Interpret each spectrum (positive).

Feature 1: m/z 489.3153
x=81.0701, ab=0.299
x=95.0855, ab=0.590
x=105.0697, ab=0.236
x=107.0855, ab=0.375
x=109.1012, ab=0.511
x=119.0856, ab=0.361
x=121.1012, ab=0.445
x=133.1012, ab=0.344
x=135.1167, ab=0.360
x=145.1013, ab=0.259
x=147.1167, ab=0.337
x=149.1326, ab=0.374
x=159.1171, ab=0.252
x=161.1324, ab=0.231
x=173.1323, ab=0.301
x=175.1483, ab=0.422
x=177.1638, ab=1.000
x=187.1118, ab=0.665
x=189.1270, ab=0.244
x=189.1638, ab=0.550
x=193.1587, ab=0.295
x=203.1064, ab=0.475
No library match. Ranked ion formulas (unconfirmed): C24H45N2O8+, score 0.12. Low-mass fragments fit 173.1323 C13H17+, 161.1324 C12H17+, 159.1171 C12H15+, 149.1326 C11H17+, 147.1167 C11H15+, 145.1013 C11H13+, 135.1167 C10H15+, 119.0856 C9H11+, 109.1012 C8H13+, 107.0855 C8H11+, 105.0697 C8H9+, 95.0855 C7H11+, 81.0701 C6H9+. Observed at 295 s.

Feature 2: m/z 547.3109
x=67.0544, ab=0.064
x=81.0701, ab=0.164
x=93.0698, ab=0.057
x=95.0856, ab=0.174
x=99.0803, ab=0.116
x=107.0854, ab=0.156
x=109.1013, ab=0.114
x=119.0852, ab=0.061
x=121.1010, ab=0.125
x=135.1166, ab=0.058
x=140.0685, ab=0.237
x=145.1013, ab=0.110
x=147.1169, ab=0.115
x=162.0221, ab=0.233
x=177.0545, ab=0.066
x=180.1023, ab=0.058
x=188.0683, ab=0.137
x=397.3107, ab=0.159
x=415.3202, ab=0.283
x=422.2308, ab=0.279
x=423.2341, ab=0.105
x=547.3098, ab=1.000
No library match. No confident formula. Low-mass fragments fit 147.1169 C11H15+, 145.1013 C11H13+, 135.1166 C10H15+, 119.0852 C9H11+, 109.1013 C8H13+, 107.0854 C8H11+, 95.0856 C7H11+, 93.0698 C7H9+, 81.0701 C6H9+, 67.0544 C5H7+. Observed at 295 s.

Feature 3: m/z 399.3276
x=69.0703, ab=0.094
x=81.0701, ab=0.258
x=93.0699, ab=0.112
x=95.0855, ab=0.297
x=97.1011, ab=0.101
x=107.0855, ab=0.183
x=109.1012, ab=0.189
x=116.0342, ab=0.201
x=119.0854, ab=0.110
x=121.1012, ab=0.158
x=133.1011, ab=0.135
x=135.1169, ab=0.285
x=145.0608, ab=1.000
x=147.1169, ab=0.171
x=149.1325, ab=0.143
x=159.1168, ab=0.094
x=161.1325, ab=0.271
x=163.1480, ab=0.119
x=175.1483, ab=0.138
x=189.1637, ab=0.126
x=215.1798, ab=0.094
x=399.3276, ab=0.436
Ion formula C27H43O2+; adduct and structure open. (p = 1.00). Observed at 305 s.
Structure candidates, most likely first: 3beta,7beta-Dihydroxy-5beta-cholestan-26-oic acid, CC(CCCC(C)C1CCC2C3C(O)CC4CC(O)CCC4(C)C3CCC12C)C(=O)O as [M+H-2H2O]+, p=0.11 | 3-hydroxy-5-cholestenoic acid, CC(CCCC(C)C1CCC2C3CC=C4CC(O)CCC4(C)C3CCC12C)C(=O)O as [M+H-H2O]+, p=0.10 | not listed, p=0.79
Peak assignments: 69.0703 C5H9+ | 81.0701 C6H9+ | 93.0699 C7H9+ | 95.0855 C7H11+ | 97.1011 C7H13+ | 107.0855 C8H11+ | 109.1012 C8H13+ | 119.0854 C9H11+ | 135.1169 C10H15+ | 147.1169 C11H15+ | 149.1325 C11H17+ | 159.1168 C12H15+ | 161.1325 C12H17+ | 163.1480 C12H19+ | 175.1483 C13H19+ | 189.1637 C14H21+ | 215.1798 C16H23+ (C11H20O2 lost) | 399.3276 C27H43O2+ precursor

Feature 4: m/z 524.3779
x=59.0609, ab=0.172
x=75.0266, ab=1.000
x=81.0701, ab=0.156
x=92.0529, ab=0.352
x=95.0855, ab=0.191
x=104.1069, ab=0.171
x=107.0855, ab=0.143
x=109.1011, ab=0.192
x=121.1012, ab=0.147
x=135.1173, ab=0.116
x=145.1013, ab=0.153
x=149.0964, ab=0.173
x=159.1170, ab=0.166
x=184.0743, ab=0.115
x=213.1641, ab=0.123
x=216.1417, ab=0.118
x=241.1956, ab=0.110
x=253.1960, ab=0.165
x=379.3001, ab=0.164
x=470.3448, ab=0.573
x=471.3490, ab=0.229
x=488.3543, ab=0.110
Best ion formula, uncertain: C30H54NO4S+. (p = 0.55). Observed at 303 s.
Structure candidates for C30H53NO4S [M+H]+, most likely first: CSCCNC(=O)C(C)CCCC(C)C1CCC2C3C(O)CC4CC(O)CCC4(C)C3CC(O)C12C (in silico), p=0.17 | not listed, p=0.83
Peak assignments: 75.0266 C3H7S+ | 81.0701 C6H9+ | 92.0529 C3H10NS+ | 95.0855 C7H11+ | 104.1069 C5H14NO+ | 107.0855 C8H11+ | 109.1011 C8H13+ | 135.1173 C10H15+ | 145.1013 C11H13+ | 149.0964 C10H13O+ | 159.1170 C12H15+ | 213.1641 C16H21+ | 216.1417 C11H22NOS+ | 241.1956 C18H25+ | 253.1960 C19H25+ | 379.3001 C27H39O+ (C3H15NO3S lost) | 470.3448 C30H48NOS+ (3 H2O lost) | 488.3543 C30H50NO2S+ (2 H2O lost)

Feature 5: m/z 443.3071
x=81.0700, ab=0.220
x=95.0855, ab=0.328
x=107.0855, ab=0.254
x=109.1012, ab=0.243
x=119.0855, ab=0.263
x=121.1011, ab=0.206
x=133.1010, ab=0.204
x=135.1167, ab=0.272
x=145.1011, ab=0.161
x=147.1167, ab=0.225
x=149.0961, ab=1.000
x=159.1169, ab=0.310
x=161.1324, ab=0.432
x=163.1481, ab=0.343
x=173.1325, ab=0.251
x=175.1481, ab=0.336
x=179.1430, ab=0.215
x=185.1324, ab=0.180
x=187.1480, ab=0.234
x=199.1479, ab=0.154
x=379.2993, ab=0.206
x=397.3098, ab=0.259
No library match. Ranked ion formulas (unconfirmed): C28H44O2P+, score 0.10. Low-mass fragments fit 173.1325 C13H17+, 163.1481 C12H19+, 161.1324 C12H17+, 159.1169 C12H15+, 147.1167 C11H15+, 145.1011 C11H13+, 135.1167 C10H15+, 119.0855 C9H11+, 109.1012 C8H13+, 107.0855 C8H11+, 95.0855 C7H11+, 81.0700 C6H9+. Observed at 301 s.

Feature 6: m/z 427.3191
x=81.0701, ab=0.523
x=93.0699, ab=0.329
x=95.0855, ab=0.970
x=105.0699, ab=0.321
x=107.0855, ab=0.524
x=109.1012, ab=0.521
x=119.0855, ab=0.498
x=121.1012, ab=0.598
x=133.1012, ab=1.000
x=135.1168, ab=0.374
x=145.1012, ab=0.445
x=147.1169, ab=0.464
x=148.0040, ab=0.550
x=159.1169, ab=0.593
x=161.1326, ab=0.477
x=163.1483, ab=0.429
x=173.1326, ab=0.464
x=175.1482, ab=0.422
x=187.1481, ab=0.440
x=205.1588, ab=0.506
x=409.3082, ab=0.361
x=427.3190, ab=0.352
Best ion formula, uncertain: C28H43O3+. (p = 0.76). Observed at 296 s.
Peak assignments: 81.0701 C6H9+ | 93.0699 C7H9+ | 95.0855 C7H11+ | 105.0699 C8H9+ | 107.0855 C8H11+ | 109.1012 C8H13+ | 119.0855 C9H11+ | 135.1168 C10H15+ | 145.1012 C11H13+ | 147.1169 C11H15+ | 159.1169 C12H15+ | 161.1326 C12H17+ | 163.1483 C12H19+ | 173.1326 C13H17+ | 175.1482 C13H19+ | 187.1481 C14H19+ | 205.1588 C14H21O+ | 409.3082 C28H41O2+ (H2O lost) | 427.3190 C28H43O3+ precursor

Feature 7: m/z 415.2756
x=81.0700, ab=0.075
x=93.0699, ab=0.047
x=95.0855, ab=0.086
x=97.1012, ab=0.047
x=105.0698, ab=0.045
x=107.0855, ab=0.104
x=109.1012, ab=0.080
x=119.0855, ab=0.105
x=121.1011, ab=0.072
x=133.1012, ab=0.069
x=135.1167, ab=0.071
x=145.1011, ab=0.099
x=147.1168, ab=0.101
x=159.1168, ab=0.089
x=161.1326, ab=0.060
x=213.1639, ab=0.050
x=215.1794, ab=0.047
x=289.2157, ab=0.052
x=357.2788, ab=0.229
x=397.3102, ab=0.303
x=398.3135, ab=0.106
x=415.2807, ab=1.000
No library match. No confident formula. Low-mass fragments fit 161.1326 C12H17+, 159.1168 C12H15+, 147.1168 C11H15+, 145.1011 C11H13+, 135.1167 C10H15+, 119.0855 C9H11+, 109.1012 C8H13+, 107.0855 C8H11+, 105.0698 C8H9+, 97.1012 C7H13+, 95.0855 C7H11+, 93.0699 C7H9+, 81.0700 C6H9+. Observed at 299 s.

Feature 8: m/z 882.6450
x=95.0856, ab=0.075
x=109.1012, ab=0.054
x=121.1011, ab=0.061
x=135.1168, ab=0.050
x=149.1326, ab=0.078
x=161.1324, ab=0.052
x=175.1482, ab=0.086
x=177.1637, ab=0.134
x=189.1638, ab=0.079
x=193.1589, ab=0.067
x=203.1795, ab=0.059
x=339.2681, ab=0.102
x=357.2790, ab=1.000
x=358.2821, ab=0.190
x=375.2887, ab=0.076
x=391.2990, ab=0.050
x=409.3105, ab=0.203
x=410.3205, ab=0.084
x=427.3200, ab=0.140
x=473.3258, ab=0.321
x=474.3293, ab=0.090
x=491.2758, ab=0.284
Best ion formula, uncertain: C53H88NO9+. (p = 0.54). Observed at 300 s.
Peak assignments: 95.0856 C7H11+ | 109.1012 C8H13+ | 135.1168 C10H15+ | 149.1326 C11H17+ | 161.1324 C12H17+ | 175.1482 C13H19+ | 177.1637 C13H21+ | 189.1638 C14H21+ | 193.1589 C13H21O+ | 203.1795 C15H23+ | 339.2681 C24H35O+ | 357.2790 C24H37O2+ | 375.2887 C24H39O3+ | 391.2990 C28H39O+ | 409.3105 C28H41O2+ | 427.3200 C28H43O3+ | 473.3258 C29H45O5+

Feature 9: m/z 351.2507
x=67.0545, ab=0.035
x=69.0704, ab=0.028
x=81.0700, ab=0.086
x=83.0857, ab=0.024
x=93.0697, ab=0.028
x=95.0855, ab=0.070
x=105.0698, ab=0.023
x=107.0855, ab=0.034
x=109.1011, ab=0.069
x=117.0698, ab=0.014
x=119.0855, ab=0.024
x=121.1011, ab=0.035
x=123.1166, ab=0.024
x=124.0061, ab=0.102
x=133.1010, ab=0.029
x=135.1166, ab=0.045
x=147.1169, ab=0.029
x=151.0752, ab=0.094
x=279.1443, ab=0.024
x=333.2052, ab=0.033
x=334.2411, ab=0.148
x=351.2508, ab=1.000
Best ion formula, uncertain: C21H35O4+. A better scan would help confirm this. (p = 0.81). Observed at 295 s.
Peak assignments: 67.0545 C5H7+ | 69.0704 C5H9+ | 81.0700 C6H9+ | 83.0857 C6H11+ | 93.0697 C7H9+ | 95.0855 C7H11+ | 105.0698 C8H9+ | 107.0855 C8H11+ | 109.1011 C8H13+ | 117.0698 C9H9+ | 119.0855 C9H11+ | 123.1166 C9H15+ | 135.1166 C10H15+ | 147.1169 C11H15+ | 151.0752 C9H11O2+ | 351.2508 C21H35O4+ precursor

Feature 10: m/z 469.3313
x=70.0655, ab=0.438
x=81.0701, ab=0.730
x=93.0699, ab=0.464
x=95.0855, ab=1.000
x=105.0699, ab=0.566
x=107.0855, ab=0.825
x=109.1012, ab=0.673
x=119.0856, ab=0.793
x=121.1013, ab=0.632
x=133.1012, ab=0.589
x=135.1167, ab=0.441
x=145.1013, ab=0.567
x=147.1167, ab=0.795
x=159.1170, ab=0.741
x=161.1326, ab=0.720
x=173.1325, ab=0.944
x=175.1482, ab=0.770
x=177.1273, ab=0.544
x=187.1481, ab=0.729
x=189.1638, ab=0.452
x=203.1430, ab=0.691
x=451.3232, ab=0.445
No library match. No confident formula. Neutral losses: H2O to 451.3232. Low-mass fragments fit 173.1325 C13H17+, 161.1326 C12H17+, 159.1170 C12H15+, 147.1167 C11H15+, 145.1013 C11H13+, 135.1167 C10H15+, 119.0856 C9H11+, 109.1012 C8H13+, 107.0855 C8H11+, 105.0699 C8H9+, 95.0855 C7H11+, 93.0699 C7H9+, 81.0701 C6H9+, 70.0655 C4H8N+. Observed at 303 s.

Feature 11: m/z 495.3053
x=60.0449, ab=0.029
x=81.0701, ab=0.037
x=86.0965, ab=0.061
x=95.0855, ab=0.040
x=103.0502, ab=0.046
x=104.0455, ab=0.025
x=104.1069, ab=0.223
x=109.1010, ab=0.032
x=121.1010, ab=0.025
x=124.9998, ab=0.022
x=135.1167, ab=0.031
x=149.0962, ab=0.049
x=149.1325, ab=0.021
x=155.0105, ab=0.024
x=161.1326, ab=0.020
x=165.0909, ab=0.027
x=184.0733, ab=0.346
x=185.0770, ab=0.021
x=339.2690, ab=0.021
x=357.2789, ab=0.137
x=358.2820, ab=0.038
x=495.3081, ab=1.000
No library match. Ranked ion formulas (unconfirmed): C26H43N2O7+, score 0.23. Low-mass fragments fit 161.1326 C12H17+, 149.1325 C11H17+, 135.1167 C10H15+, 109.1010 C8H13+, 104.1069 C5H14NO+, 95.0855 C7H11+, 86.0965 C5H12N+, 81.0701 C6H9+, 60.0449 C2H6NO+. Observed at 298 s.

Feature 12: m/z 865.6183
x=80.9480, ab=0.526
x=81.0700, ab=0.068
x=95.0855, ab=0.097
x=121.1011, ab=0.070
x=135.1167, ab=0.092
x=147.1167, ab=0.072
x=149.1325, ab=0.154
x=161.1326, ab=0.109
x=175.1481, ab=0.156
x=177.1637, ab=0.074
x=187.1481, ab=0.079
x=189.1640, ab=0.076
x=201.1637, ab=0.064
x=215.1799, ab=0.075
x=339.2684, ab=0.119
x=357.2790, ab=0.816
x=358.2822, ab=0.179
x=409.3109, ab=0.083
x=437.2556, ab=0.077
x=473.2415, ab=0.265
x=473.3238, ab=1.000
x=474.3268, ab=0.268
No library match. No confident formula. Low-mass fragments fit 161.1326 C12H17+, 149.1325 C11H17+, 147.1167 C11H15+, 135.1167 C10H15+, 95.0855 C7H11+, 81.0700 C6H9+. Observed at 300 s.

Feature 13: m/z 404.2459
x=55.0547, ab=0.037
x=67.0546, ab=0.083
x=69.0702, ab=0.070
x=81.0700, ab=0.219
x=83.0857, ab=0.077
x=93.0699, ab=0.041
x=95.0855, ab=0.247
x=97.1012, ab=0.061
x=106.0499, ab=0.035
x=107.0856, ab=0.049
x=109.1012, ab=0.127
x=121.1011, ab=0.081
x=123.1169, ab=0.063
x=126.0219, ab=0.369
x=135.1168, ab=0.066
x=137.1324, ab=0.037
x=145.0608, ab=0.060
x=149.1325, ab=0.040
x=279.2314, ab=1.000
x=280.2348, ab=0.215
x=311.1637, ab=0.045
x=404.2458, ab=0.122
Tentatively the lipid FA 18:2;O amide of taurine (C20H37NO5S, [M+H]+). (p = 0.68). Observed at 296 s.
Peak assignments: 67.0546 C5H7+ | 69.0702 C5H9+ | 81.0700 C6H9+ | 83.0857 C6H11+ | 93.0699 C7H9+ | 95.0855 C7H11+ | 97.1012 C7H13+ | 107.0856 C8H11+ | 109.1012 C8H13+ | 123.1169 C9H15+ | 126.0219 C2H8NO3S+ | 135.1168 C10H15+ | 149.1325 C11H17+ | 279.2314 C18H31O2+ (C2H7NO3S lost) | 404.2458 C20H38NO5S+ precursor

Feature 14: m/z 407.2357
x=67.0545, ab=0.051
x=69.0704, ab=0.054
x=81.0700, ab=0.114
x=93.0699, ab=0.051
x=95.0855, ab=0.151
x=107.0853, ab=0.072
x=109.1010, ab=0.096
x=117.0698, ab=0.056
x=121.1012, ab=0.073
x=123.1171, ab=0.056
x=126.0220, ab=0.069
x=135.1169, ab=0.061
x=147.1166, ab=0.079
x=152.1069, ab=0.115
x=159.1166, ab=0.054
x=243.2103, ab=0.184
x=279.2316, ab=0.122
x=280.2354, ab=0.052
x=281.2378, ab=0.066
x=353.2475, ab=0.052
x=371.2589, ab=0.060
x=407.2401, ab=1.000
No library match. No confident formula. Neutral losses: HCl to 371.2589. Low-mass fragments fit 159.1166 C12H15+, 147.1166 C11H15+, 135.1169 C10H15+, 123.1171 C9H15+, 117.0698 C9H9+, 109.1010 C8H13+, 107.0853 C8H11+, 95.0855 C7H11+, 93.0699 C7H9+, 81.0700 C6H9+, 69.0704 C5H9+, 67.0545 C5H7+. Observed at 297 s.

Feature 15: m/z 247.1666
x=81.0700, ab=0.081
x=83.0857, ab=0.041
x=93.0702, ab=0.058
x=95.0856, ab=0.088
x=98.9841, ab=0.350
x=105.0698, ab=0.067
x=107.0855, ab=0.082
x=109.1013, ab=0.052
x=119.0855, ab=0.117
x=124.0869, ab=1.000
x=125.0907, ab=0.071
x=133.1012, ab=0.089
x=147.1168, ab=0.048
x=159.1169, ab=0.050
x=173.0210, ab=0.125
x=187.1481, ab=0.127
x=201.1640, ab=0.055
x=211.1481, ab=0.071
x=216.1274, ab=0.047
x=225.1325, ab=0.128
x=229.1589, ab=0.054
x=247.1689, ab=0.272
Best ion formula, uncertain: C12H19N6+. A better scan would help confirm this. (p = 0.85). Observed at 297 s.
Peak assignments: 81.0700 C6H9+ (C6H10N6 lost) | 83.0857 C6H11+ (C6H8N6 lost) | 93.0702 C7H9+ (C5H10N6 lost) | 95.0856 C7H11+ (C5H8N6 lost) | 105.0698 C8H9+ (C4H10N6 lost) | 107.0855 C8H11+ (C4H8N6 lost) | 109.1013 C8H13+ (C4H6N6 lost) | 124.0869 C6H10N3+ (C6H9N3 lost) | 247.1689 C12H19N6+ precursor

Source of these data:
Species: Mus musculus
Acquired on: Q Exactive
Preparation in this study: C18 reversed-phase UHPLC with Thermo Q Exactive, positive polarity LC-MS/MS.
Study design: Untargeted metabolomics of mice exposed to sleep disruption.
Treatment: sleep disruption (group not specified)
Strain: C57BL/6N
Method: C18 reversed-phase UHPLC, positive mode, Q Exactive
Project: ONR MouseStudy
Tags: Sleep disruption
